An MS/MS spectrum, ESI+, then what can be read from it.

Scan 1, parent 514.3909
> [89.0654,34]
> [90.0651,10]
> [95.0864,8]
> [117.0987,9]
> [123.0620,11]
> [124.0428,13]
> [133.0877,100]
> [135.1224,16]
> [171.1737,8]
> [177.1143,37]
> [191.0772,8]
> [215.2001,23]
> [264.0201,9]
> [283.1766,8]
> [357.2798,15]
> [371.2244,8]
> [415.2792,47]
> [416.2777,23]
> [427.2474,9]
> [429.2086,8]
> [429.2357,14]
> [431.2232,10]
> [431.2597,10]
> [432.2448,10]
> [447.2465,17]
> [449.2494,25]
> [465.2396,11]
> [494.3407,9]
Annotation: Tentative composition C25H56NO9+. Elutes at 6.3 min.

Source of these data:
Sample origin: Mus musculus
Mass spectrometer: maXis 4G
Material: feces
Time: time point 2
Extract: methanol-water (7:3)
Treatment: phenylalanocholic, leucocholic and tyrosocholic acid gavage
Data set: Bile acids gavage experiment
Repository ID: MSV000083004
